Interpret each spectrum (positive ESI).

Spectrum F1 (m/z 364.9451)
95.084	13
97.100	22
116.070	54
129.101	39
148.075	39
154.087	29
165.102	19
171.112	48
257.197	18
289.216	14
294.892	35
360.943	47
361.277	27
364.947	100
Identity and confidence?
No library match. No formula scored well. By mass alone: 154.087 C8H12NO2+, 116.070 C5H10NO2+, 97.100 C7H13+. Elutes at 6.2 min.

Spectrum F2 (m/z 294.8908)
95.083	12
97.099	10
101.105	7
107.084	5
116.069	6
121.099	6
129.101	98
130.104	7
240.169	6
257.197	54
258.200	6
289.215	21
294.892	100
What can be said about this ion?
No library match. No formula scored well. Elutes at 6.3 min.

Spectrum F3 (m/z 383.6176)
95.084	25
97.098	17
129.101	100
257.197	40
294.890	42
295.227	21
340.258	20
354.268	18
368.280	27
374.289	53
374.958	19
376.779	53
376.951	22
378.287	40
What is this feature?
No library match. No formula scored well. By mass alone: 97.098 C7H13+. Elutes at 6.9 min.

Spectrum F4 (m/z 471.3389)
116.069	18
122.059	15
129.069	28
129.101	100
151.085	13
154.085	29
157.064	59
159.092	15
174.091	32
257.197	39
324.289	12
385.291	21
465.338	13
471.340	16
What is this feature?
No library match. No formula scored well. By mass alone: 116.069 C5H10NO2+. Elutes at 7.3 min.

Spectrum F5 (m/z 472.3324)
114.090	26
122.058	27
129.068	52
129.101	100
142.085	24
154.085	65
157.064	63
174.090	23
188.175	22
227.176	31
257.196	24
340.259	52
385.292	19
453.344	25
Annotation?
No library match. No formula scored well. Elutes at 7.8 min.

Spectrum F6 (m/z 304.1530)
95.083	2
105.068	8	C8H9+
115.053	9	C9H7+
128.059	9
129.068	100	C10H9+
129.101	4
130.071	7
132.079	5	C9H10N+
133.063	24	C9H9O+
134.067	2
157.065	20
158.067	2
175.077	2
192.102	2
Identity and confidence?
Ion formula probably C17H22NO4+. A better scan would help confirm this. Estimated probability 0.76. Elutes at 7.9 min.

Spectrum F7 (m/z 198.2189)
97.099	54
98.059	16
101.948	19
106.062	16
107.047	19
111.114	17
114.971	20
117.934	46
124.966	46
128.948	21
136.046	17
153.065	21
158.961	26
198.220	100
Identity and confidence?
Ion formula probably C13H28N+. A better scan would help confirm this. Much of the strong signal is not assigned to this ion. Elutes at 8.2 min.

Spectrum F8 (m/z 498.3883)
124.079	3
129.101	20
130.085	35	C6H12NO2+
131.089	3
133.084	5
147.112	78	C6H15N2O2+
148.114	5
260.195	6	C12H26N3O3+
306.281	3
324.289	35	C20H38NO2+
325.293	7
352.285	6
480.379	3
498.389	100	C27H52N3O5+ precursor
What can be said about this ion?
Ion C27H52N3O5+, likely [M+H]+ of C27H51N3O5; structure open. Estimated probability 0.80. Elutes at 9.0 min.

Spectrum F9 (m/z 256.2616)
95.084	100	C7H11+
96.087	9
97.099	18	C7H13+
107.083	4
109.099	47	C8H13+
110.101	2
117.067	2
123.115	9	C9H15+
137.132	2
142.158	4
156.173	2
170.192	3
238.252	47	C16H32N+
239.256	7
Which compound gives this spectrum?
Ion formula probably C16H34NO+. A better scan would help confirm this. Estimated probability 0.78. Elutes at 9.3 min.

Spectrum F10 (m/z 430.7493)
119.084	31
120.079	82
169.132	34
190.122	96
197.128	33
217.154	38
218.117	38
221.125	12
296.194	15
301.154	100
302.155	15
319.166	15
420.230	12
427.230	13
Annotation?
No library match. No formula scored well. Elutes at 9.4 min.

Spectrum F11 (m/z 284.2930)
95.084	23	C7H11+
115.053	3
123.116	5	C9H15+
191.086	19
192.093	25
193.097	7
202.077	8
203.084	9
220.088	24
221.091	6
224.237	17	C15H30N+
225.240	4
266.284	100	C18H36N+
267.286	17
Which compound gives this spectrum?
Ion C18H38NO+, likely [M+H]+ of C18H37NO; structure open. Estimated probability 0.74. Elutes at 10.0 min.

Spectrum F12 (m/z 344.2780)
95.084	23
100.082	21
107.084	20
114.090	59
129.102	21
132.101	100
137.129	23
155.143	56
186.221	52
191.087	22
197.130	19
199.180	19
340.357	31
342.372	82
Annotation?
Ion formula probably C19H38NO4+. Much of the strong signal is not assigned to this ion. Elutes at 10.0 min.

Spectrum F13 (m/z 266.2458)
95.083	100	C7H11+
96.087	4
97.099	7	C7H13+
98.093	2
98.983	3
109.099	33	C8H13+
110.103	4
111.115	5	C8H15+
123.115	13	C9H15+
151.148	2
165.163	4	C12H21+
224.237	76	C15H30N+
225.240	8
266.248	9	C17H32NO+ precursor
What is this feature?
Ion formula C17H32NO+; adduct and structure open. A better scan would help confirm this. Estimated probability 0.97. Elutes at 10.1 min.

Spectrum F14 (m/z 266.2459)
95.084	100	C7H11+
97.100	10	C7H13+
98.982	8
104.883	35
109.099	52	C8H13+
110.102	12
112.112	10	C7H14N+
123.115	19	C9H15+
146.071	9
152.069	11
203.094	9
224.236	77	C15H30N+
225.239	21
266.247	14	C17H32NO+ precursor
What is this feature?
Ion formula probably C17H32NO+. Estimated probability 0.61. Elutes at 10.3 min.

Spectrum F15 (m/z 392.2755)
95.082	2
109.100	2	C8H13+
131.067	2	C6H11O3+
144.087	1
149.023	2
150.026	1
154.083	2	C6H13NNaO2+
216.056	1
222.153	1
257.197	1
279.192	11
374.263	1	C21H37NNaO3+
384.247	1
392.277	100	C21H39NNaO4+ precursor
Best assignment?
Ion C21H39NNaO4+, likely [M+Na]+ of C21H39NO4; structure open. Class: Carboxylic acids and derivatives. Another ion of the same compound would help confirm this. Estimated probability 0.74. Elutes at 10.5 min.

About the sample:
Organism: Xenorhabdus
MS platform: impact
Preparation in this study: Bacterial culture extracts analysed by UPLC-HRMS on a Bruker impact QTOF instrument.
Data set: Xenorhabdus Photorhabdus GoetheUni
Keywords: Xenorhabdus, Photorhabus
